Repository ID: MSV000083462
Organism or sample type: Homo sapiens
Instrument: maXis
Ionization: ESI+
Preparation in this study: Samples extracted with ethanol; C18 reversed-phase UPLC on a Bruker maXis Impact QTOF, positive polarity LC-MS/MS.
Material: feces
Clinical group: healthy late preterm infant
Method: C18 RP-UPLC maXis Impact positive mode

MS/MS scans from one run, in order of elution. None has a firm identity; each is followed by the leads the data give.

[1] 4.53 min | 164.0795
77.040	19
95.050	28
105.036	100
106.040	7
Composition C10H11O2+; not identified further. The selected precursor is its M+1 isotope peak.

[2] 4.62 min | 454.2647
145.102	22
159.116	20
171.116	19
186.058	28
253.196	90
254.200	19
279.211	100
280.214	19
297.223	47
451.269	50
Ion C24H40NO5S+, likely [M+H]+ of C24H39NO5S; structure open.
Fragment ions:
- m/z 279.211 C21H27+
- m/z 253.196 C19H25+
- m/z 186.058 C8H12NO2S+
- m/z 171.116 C13H15+
- m/z 159.116 C12H15+
- m/z 145.102 C11H13+

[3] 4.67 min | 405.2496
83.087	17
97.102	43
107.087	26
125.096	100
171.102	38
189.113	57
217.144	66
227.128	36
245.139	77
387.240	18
Ion formula probably C20H37O8+.
Fragment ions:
- m/z 387.240 C20H35O7+ loss of H2O
- m/z 245.139 C12H21O5+
- m/z 227.128 C12H19O4+
- m/z 217.144 C11H21O4+
- m/z 189.113 C9H17O4+
- m/z 171.102 C9H15O3+
- m/z 125.096 C8H13O+
- m/z 107.087 C8H11+
- m/z 97.102 C7H13+
- m/z 83.087 C6H11+

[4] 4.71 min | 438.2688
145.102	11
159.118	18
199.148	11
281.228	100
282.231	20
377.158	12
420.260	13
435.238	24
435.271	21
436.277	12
Ion C24H40NO4S+, likely [M+H]+ of C24H39NO4S; structure open. Class: Steroids and steroid derivatives.
Fragment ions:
- m/z 420.260 C24H38NO3S+ loss of H2O
- m/z 199.148 C15H19+
- m/z 159.118 C12H15+
- m/z 145.102 C11H13+

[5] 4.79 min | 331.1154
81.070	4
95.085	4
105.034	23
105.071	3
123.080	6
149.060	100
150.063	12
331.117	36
Ion C16H20NaO6+, likely [M+Na]+ of C16H20O6; structure open.
Candidates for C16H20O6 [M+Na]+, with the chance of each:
- 2-[2-(2-prop-2-enoyloxyethoxy)ethoxy]ethyl benzoate, C=CC(=O)OCCOCCOCCOC(=O)c1ccccc1 9%
- CCOC(=O)CC1(C2(c3ccccc3)OCCO2)OCCO1 8%
- none of these 83%
Fragment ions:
- m/z 331.117 C16H20NaO6+ precursor
- m/z 149.060 C9H9O2+
- m/z 123.080 C8H11O+
- m/z 105.034 C7H5O+
- m/z 81.070 C6H9+

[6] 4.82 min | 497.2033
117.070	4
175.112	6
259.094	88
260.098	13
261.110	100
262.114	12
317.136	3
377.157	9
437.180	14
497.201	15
Ion formula probably C22H34NaO11+. This scan alone may not settle the call.
Fragment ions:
- m/z 497.201 C22H34NaO11+ precursor
- m/z 437.180 C20H30NaO9+ loss of C2H4O2
- m/z 175.112 C12H15O+

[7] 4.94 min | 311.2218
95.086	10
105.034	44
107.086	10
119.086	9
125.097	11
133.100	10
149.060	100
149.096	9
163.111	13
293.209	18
Ion C18H31O4+, likely [M+H]+ of C18H30O4; structure open.
Fragment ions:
- m/z 293.209 C18H29O3+ loss of H2O
- m/z 163.111 C11H15O+
- m/z 149.096 C10H13O+
- m/z 149.060 C9H9O2+
- m/z 133.100 C10H13+
- m/z 125.097 C8H13O+
- m/z 119.086 C9H11+
- m/z 107.086 C8H11+
- m/z 105.034 C7H5O+
- m/z 95.086 C7H11+

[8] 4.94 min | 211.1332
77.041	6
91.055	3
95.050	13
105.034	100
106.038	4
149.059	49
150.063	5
Ion C12H19O3+, likely [M+H]+ of C12H18O3; structure open.
Fragment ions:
- m/z 149.059 C9H9O2+ loss of C3H10O
- m/z 105.034 C7H5O+
- m/z 95.050 C6H7O+
- m/z 77.041 C6H5+

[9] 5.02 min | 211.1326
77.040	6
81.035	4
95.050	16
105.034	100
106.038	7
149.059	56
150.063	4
Ion C12H19O3+, likely [M+H]+ of C12H18O3; structure open. This scan alone may not settle the call.
Fragment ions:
- m/z 149.059 C9H9O2+ loss of C3H10O
- m/z 105.034 C7H5O+
- m/z 95.050 C6H7O+
- m/z 77.040 C6H5+

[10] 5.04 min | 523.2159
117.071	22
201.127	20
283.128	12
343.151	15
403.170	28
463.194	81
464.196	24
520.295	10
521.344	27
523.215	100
Ion C24H36NaO11+, likely [M+Na]+ of C24H36O11; structure open.
Fragment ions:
- m/z 523.215 C24H36NaO11+ precursor
- m/z 463.194 C22H32NaO9+ loss of C2H4O2
- m/z 403.170 C20H28NaO7+
- m/z 343.151 C18H24NaO5+
- m/z 117.071 C9H9+

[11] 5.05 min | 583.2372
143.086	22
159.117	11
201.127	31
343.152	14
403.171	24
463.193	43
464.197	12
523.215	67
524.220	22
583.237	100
Ion formula probably C26H40NaO13+.
Fragment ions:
- m/z 583.237 C26H40NaO13+ precursor
- m/z 523.215 C24H36NaO11+ loss of C2H4O2
- m/z 403.171 C20H28NaO7+
- m/z 343.152 C18H24NaO5+
- m/z 159.117 C12H15+
- m/z 143.086 C11H11+

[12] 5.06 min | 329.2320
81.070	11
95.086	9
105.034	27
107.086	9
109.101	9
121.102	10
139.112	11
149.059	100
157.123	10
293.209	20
Ion C18H33O5+, likely [M+H]+ of C18H32O5; structure open.
Fragment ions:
- m/z 293.209 C18H29O3+ loss of 2 H2O
- m/z 157.123 C9H17O2+
- m/z 149.059 C9H9O2+
- m/z 139.112 C9H15O+
- m/z 121.102 C9H13+
- m/z 109.101 C8H13+
- m/z 107.086 C8H11+
- m/z 105.034 C7H5O+
- m/z 95.086 C7H11+
- m/z 81.070 C6H9+

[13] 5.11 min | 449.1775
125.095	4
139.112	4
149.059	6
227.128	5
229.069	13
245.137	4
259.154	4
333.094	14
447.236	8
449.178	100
Ion formula probably C21H30NaO9+. This scan alone may not settle the call.
Fragment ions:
- m/z 449.178 C21H30NaO9+ precursor
- m/z 333.094 C15H18NaO7+
- m/z 229.069 C8H14NaO6+

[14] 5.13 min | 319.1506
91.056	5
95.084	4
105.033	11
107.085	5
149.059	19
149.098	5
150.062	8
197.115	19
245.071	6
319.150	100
Ion C16H24NaO5+, likely [M+Na]+ of C16H24O5; structure open. Class: Benzene and substituted derivatives. This scan alone may not settle the call.
Candidates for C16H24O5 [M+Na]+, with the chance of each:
- 2-[2-(2-propoxyethoxy)ethoxy]ethyl benzoate, CCCOCCOCCOCCOC(=O)c1ccccc1 (in silico) 11%
- 2-[2-(2-propan-2-yloxyethoxy)ethoxy]ethyl benzoate, CC(C)OCCOCCOCCOC(=O)c1ccccc1 10%
- none of these 79%
Fragment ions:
- m/z 319.150 C16H24NaO5+ precursor
- m/z 197.115 C9H18NaO3+
- m/z 149.098 C10H13O+
- m/z 91.056 C7H7+

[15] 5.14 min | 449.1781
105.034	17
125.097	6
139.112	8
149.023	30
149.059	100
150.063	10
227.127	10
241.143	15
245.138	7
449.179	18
Ion formula probably C21H30NaO9+. This scan alone may not settle the call.
Fragment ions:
- m/z 449.179 C21H30NaO9+ precursor
- m/z 139.112 C9H15O+
- m/z 125.097 C8H13O+
- m/z 105.034 C7H5O+

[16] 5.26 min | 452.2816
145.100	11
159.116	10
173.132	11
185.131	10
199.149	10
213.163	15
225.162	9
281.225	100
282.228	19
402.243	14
Ion formula probably C28H38NO4+.
Fragment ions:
- m/z 402.243 C27H32NO2+ loss of CH6O2
- m/z 281.225 C21H29+
- m/z 225.162 C17H21+
- m/z 213.163 C16H21+
- m/z 199.149 C15H19+
- m/z 185.131 C14H17+
- m/z 173.132 C13H17+
- m/z 159.116 C12H15+
- m/z 145.100 C11H13+

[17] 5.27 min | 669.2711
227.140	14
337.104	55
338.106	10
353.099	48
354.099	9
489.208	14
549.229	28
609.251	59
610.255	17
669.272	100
Ion formula probably C30H46NaO15+.
Fragment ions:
- m/z 669.272 C30H46NaO15+ precursor
- m/z 609.251 C28H42NaO13+ loss of C2H4O2
- m/z 489.208 C24H34NaO9+
- m/z 227.140 C14H20NaO+

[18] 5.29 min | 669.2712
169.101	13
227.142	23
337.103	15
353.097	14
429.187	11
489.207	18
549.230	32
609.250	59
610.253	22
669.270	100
Ion formula probably C30H46NaO15+. This scan alone may not settle the call.
Fragment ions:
- m/z 669.270 C30H46NaO15+ precursor
- m/z 609.250 C28H42NaO13+ loss of C2H4O2
- m/z 489.207 C24H34NaO9+
- m/z 429.187 C22H30NaO7+

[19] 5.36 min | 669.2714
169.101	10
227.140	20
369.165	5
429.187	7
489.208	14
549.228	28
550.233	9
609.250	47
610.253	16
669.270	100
Ion formula probably C30H46NaO15+. This scan alone may not settle the call.
Fragment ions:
- m/z 669.270 C30H46NaO15+ precursor
- m/z 609.250 C28H42NaO13+ loss of C2H4O2
- m/z 549.228 C26H38NaO11+
- m/z 489.208 C24H34NaO9+
- m/z 429.187 C22H30NaO7+
- m/z 369.165 C20H26NaO5+
- m/z 227.140 C14H20NaO+

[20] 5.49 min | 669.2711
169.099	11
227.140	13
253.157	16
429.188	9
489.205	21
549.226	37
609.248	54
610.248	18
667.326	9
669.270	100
Ion formula probably C30H46NaO15+. This scan alone may not settle the call.
Fragment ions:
- m/z 669.270 C30H46NaO15+ precursor
- m/z 609.248 C28H42NaO13+ loss of C2H4O2
- m/z 549.226 C26H38NaO11+
- m/z 489.205 C24H34NaO9+
- m/z 429.188 C22H30NaO7+
- m/z 227.140 C14H20NaO+

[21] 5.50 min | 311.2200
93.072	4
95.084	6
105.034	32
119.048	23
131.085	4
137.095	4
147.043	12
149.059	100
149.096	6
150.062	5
Composition C18H31O4+; not identified further. This scan alone may not settle the call.
Fragment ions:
- m/z 149.096 C10H13O+
- m/z 149.059 C9H9O2+
- m/z 147.043 C9H7O2+
- m/z 137.095 C9H13O+
- m/z 131.085 C10H11+
- m/z 119.048 C8H7O+
- m/z 105.034 C7H5O+
- m/z 95.084 C7H11+
- m/z 93.072 C7H9+

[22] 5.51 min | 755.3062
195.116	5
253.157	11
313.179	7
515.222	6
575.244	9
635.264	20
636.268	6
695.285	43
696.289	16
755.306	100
Precursor loses C2H4O2 to 695.285, C6H12O6 to 575.244. No confident formula. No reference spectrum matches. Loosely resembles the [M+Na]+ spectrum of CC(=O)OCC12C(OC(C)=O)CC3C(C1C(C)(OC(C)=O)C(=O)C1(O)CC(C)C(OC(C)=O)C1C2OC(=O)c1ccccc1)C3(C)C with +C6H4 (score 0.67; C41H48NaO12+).

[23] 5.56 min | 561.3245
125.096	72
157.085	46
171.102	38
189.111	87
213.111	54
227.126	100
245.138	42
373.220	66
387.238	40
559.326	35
Ion formula probably C28H49O11+.
Fragment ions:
- m/z 387.238 C20H35O7+
- m/z 373.220 C19H33O7+
- m/z 245.138 C12H21O5+
- m/z 227.126 C12H19O4+
- m/z 213.111 C11H17O4+
- m/z 189.111 C9H17O4+
- m/z 171.102 C9H15O3+
- m/z 157.085 C8H13O3+
- m/z 125.096 C8H13O+

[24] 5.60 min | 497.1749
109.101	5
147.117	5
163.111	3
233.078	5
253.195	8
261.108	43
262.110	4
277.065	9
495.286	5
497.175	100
Ion formula probably C25H30NaO9+. This scan alone may not settle the call.
Fragment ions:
- m/z 497.175 C25H30NaO9+ precursor
- m/z 261.108 C13H18NaO4+
- m/z 233.078 C11H14NaO4+
- m/z 147.117 C11H15+

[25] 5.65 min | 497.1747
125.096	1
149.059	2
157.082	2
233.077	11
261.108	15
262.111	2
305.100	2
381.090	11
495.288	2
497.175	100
Ion formula probably C25H30NaO9+. This scan alone may not settle the call.
Fragment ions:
- m/z 497.175 C25H30NaO9+ precursor
- m/z 261.108 C13H18NaO4+
- m/z 233.077 C11H14NaO4+
- m/z 157.082 C6H14NaO3+

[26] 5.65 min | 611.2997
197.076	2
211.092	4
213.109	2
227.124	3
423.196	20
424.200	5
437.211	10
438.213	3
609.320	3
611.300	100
Ion formula probably C29H48NaO12+.
Fragment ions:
- m/z 611.300 C29H48NaO12+ precursor
- m/z 437.211 C21H34NaO8+
- m/z 423.196 C20H32NaO8+
- m/z 227.124 C10H20NaO4+
- m/z 213.109 C9H18NaO4+

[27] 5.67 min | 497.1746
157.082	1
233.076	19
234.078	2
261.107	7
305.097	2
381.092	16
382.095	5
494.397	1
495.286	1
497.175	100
Ion formula probably C25H30NaO9+. This scan alone may not settle the call.

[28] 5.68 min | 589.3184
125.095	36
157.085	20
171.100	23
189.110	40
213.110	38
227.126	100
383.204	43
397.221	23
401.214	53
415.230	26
Ion formula probably C29H49O12+.
Fragment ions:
- m/z 415.230 C21H35O8+
- m/z 401.214 C20H33O8+
- m/z 397.221 C21H33O7+
- m/z 383.204 C20H31O7+
- m/z 227.126 C12H19O4+
- m/z 171.100 C9H15O3+
- m/z 157.085 C8H13O3+
- m/z 125.095 C8H13O+

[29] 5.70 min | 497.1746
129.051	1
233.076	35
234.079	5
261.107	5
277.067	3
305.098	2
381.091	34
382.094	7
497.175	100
Ion formula probably C25H30NaO9+. This scan alone may not settle the call.

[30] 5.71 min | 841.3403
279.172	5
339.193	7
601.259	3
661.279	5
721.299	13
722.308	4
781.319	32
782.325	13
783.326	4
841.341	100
Precursor loses C2H4O2 to 781.319, C6H12O6 to 661.279. No confident formula. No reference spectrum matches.
